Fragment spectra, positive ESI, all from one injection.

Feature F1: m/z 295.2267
strong (>30%): 67.0550 [C5H7+] 69.0706 [C5H9+] 81.0342 [C5H5O+] 81.0705 [C6H9+] 93.0704 [C7H9+] 95.0497 [C6H7O+] 151.1117 [C10H15O+] 277.2162 [C18H29O2+]
medium (5-30%): 53.0394 [C4H5+] 55.0550 [C4H7+] 79.0549 [C6H7+] 83.0499 [C5H7O+] 91.0547 [C7H7+] 95.0861 [C7H11+] 105.0702 [C8H9+] 107.0859 [C8H11+] 109.0649 [C7H9O+] 109.1013 [C8H13+] 119.0860 [C9H11+] 121.1011 [C9H13+] 123.1168 [C9H15+] 133.1013 [C10H13+] 147.1162 [C11H15+] 149.1328 [C11H17+] 161.1328 [C12H17+] 165.1279 [C11H17O+] 179.1434 [C12H19O+] 259.2059 [C18H27O+]
ID: A weak lead: FA 18:3;O, C18H30O3, [M+H]+. Collision energy 27.5.

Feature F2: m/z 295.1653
strong (>30%): 136.0758 [C8H10NO+]
medium (5-30%): 85.0291 [C4H5O2+] 86.0971 [C5H12N+] 91.0548 [C7H7+] 97.0289 [C5H5O2+] 119.0495 [C8H7O+] 163.0392 [C9H7O3+] 295.1657 [C15H23N2O4+ (precursor)]
weak (<5%): 69.0342 73.0292 121.0652
ID: [M+H]+ of C15H22N2O4; probably H-Tyr-Leu-OH, CC(C)CC(NC(=O)C(N)Cc1ccc(O)cc1)C(=O)O or a near isomer. Likely class: Carboxylic acids and derivatives. Collision energy 27.5.
Structure candidates for C15H22N2O4 [M+H]+, most likely first: H-Tyr-Leu-OH, CC(C)CC(NC(=O)C(N)Cc1ccc(O)cc1)C(=O)O, p=38%; H-Tyr-Ile-OH, CCC(C)C(NC(=O)C(N)Cc1ccc(O)cc1)C(=O)O, p=9%; none of these, p=53%

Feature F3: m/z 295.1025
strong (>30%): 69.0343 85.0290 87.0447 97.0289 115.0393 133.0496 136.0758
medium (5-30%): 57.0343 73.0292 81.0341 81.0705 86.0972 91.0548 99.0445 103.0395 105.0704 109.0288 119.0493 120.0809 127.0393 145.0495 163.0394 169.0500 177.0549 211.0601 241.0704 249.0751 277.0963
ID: Neutral losses: C6H10O5 to 133.0496, C6H12O6 to 115.0393. Low-mass fragments fit 136.0758 C8H10NO+, 127.0393 C6H7O3+, 115.0393 C5H7O3+, 103.0395 C4H7O3+, 99.0445 C5H7O2+, 97.0289 C5H5O2+, 91.0548 C7H7+, 87.0447 C4H7O2+, 86.0972 C5H12N+, 85.0290 C4H5O2+, 81.0705 C6H9+, 81.0341 C5H5O+, 73.0292 C3H5O2+. Possible markers: 136.0758 (tyrosine immonium), 91.0548 (benzyl or tropylium). No confident formula. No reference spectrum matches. Collision energy 27.5.

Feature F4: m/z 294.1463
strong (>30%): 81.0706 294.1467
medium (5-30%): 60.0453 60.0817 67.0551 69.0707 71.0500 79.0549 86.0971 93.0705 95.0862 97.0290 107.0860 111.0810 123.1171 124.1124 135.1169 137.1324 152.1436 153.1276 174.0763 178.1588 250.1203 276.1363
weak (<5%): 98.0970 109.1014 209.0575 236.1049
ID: Neutral losses: H2O to 276.1363, C2H8NO4P to 153.1276. Ranked ion formulas (unconfirmed): C12H25NO5P+, score 0.79. If right, neutral C12H24NO5P, [M+H]+. Under C12H25NO5P+: fragment formulas: 276.1363 C12H23NO4P+, 250.1203 C10H21NO4P+, 236.1049 C9H19NO4P+, 209.0575 C7H14O5P+, 153.1276 C10H17O+, 152.1436 C10H18N+, 137.1324 C10H17+, 135.1169 C10H15+, 124.1124 C8H14N+, 123.1171 C9H15+, 111.0810 C7H11O+, 109.1014 C8H13+, 107.0860 C8H11+, 98.0970 C6H12N+, 97.0290 C5H5O2+, 95.0862 C7H11+, 93.0705 C7H9+, 86.0971 C5H12N+, 81.0706 C6H9+, 79.0549 C6H7+, 71.0500 C4H7O+, 69.0707 C5H9+, 67.0551 C5H7+, 60.0817 C3H10N+, 60.0453 C2H6NO+. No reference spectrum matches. Collision energy 27.5.

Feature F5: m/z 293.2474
strong (>30%): 67.0549 [C5H7+] 70.0773 70.8863 81.0707 [C6H9+] 127.0309 133.0132
ID: Ion formula probably C19H33O2+. Collision energy 27.5.

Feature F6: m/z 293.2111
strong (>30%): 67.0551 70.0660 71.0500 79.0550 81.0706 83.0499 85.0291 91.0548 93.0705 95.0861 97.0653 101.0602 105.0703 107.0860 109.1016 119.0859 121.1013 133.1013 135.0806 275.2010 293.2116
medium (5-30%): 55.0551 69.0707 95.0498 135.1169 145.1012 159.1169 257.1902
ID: Neutral losses: H2O to 275.2010, 2 H2O to 257.1902. Low-mass fragments fit 159.1169 C12H15+, 145.1012 C11H13+, 135.1169 C10H15+, 135.0806 C9H11O+, 133.1013 C10H13+, 121.1013 C9H13+, 119.0859 C9H11+, 109.1016 C8H13+, 107.0860 C8H11+, 105.0703 C8H9+, 101.0602 C5H9O2+, 97.0653 C6H9O+, 95.0861 C7H11+, 95.0498 C6H7O+, 93.0705 C7H9+, 91.0548 C7H7+, 85.0291 C4H5O2+, 83.0499 C5H7O+, 81.0706 C6H9+, 79.0550 C6H7+. Possible markers: 91.0548 (benzyl or tropylium). No confident formula. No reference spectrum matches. Collision energy 27.5.

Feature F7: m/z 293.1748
strong (>30%): 55.0551 [C4H7+] 83.0498 [C5H7O+]
medium (5-30%): 79.0548 [C6H7+] 81.0706 [C6H9+] 91.0548 [C7H7+] 93.0704 [C7H9+] 95.0862 [C7H11+] 105.0704 [C8H9+] 107.0861 [C8H11+] 119.0858 [C9H11+] 121.1014 [C9H13+] 133.1014 [C10H13+] 147.1169 [C11H15+] 175.1121 [C12H15O+] 193.1227 [C12H17O2+]
weak (<5%): 67.0549 149.1327
ID: Likely formula C17H24O4 ([M+H]+, ion C17H25O4+). Collision energy 27.5.

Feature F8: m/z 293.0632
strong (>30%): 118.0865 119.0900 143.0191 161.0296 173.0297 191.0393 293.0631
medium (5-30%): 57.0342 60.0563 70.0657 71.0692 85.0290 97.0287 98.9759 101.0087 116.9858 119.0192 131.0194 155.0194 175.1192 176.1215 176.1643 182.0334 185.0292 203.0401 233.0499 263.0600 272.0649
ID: Low-mass fragments fit 118.0865 C5H12NO2+, 97.0287 C5H5O2+, 85.0290 C4H5O2+, 70.0657 C4H8N+, 57.0342 C3H5O+. No confident formula. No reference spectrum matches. Collision energy 27.5.

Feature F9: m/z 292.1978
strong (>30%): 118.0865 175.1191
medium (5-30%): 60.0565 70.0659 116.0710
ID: No confident formula. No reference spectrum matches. Collision energy 27.5.

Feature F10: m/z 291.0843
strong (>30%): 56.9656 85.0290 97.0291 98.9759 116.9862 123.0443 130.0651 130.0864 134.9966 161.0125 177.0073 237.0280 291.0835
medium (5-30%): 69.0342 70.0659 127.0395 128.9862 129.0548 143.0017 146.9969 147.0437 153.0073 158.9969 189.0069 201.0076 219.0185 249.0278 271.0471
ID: Probably not a sample metabolite as such: calcium adduct ion, CaC7H20N2O6Na+. Collision energy 27.5.

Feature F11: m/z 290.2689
strong (>30%): 228.2323 [C14H30NO+] 290.2690 [C16H36NO3+ (precursor)]
medium (5-30%): 57.0708 [C4H9+] 70.0659 [C4H8N+] 88.0763 [C4H10NO+] 102.0918 [C5H12NO+]
weak (<5%): 71.0862 184.2062 272.2585 [C16H34NO2+]
ID: [M+H]+ of C16H35NO3; a weak lead is 2-[decyl-[2-(2-hydroxyethoxy)ethyl]amino]ethanol, CCCCCCCCCCN(CCO)CCOCCO or something close to it. Likely class: Organonitrogen compounds. Collision energy 27.5.
Structure candidates for C16H35NO3 [M+H]+, most likely first: 2-[decyl-[2-(2-hydroxyethoxy)ethyl]amino]ethanol, CCCCCCCCCCN(CCO)CCOCCO, p=69%; none of these, p=31%

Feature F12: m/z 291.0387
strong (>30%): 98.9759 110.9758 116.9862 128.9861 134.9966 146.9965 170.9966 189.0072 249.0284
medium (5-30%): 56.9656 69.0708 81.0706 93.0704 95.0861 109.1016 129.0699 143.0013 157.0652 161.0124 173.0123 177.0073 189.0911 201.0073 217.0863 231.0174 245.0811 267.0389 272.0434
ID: Probably not a sample metabolite as such: calcium adduct ion, CaC9H15O8+. Collision energy 27.5.

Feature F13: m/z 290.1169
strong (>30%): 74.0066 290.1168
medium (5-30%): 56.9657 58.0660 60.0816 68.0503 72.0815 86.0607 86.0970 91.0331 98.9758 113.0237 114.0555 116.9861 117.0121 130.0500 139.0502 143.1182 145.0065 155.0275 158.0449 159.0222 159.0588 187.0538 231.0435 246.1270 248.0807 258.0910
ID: Neutral losses: CH4O to 258.0910, CO2 to 246.1270, C3H9N to 231.0435. Low-mass fragments fit 143.1182 C7H15N2O+, 139.0502 C6H7N2O2+, 130.0500 C5H8NO3+, 114.0555 C5H8NO2+, 113.0237 C5H5O3+, 86.0970 C5H12N+, 86.0607 C4H8NO+, 72.0815 C4H10N+. Possible markers: 86.0970 (leucine or isoleucine immonium). No confident formula. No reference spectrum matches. Collision energy 27.5.

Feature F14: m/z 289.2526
strong (>30%): 81.0706 [C6H9+] 95.0860 [C7H11+] 107.0859 [C8H11+] 109.1016 [C8H13+] 121.1015 [C9H13+] 127.0392 271.2422 [C20H31+] 289.2529 [C20H33O+ (precursor)]
medium (5-30%): 55.0550 [C4H7+] 67.0549 [C5H7+] 69.0707 [C5H9+] 83.0861 [C6H11+] 93.0704 [C7H9+] 105.0702 [C8H9+] 119.0859 [C9H11+] 123.1173 [C9H15+] 133.1011 [C10H13+] 135.1166 [C10H15+] 137.1324 [C10H17+] 147.1169 [C11H15+] 149.1330 [C11H17+] 159.1168 [C12H15+] 161.1326 [C12H17+] 163.1478 [C12H19+] 175.1486 [C13H19+] 187.1482 [C14H19+] 191.1794 [C14H23+] 245.2264 [C18H29+]
ID: Ion formula C20H33O+; adduct and structure open. Collision energy 27.5.

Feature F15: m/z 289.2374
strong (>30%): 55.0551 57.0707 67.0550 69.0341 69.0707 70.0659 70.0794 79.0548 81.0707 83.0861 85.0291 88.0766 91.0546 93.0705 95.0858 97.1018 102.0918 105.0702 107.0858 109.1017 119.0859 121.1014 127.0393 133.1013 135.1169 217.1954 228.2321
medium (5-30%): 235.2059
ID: Neutral losses: 3 H2O to 235.2059. Low-mass fragments fit 97.1018 C7H13+, 85.0291 C4H5O2+, 83.0861 C6H11+, 81.0707 C6H9+, 79.0548 C6H7+, 70.0659 C4H8N+, 69.0341 C4H5O+. Possible markers: 70.0659 (proline immonium). No confident formula. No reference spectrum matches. Collision energy 27.5.

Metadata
Organism listed for the study: Solidago canadensis
Mass spectrometer: Q Exactive
Title: Reference metabolome of Solidago canadensis, several tissues, redundant spectra removed
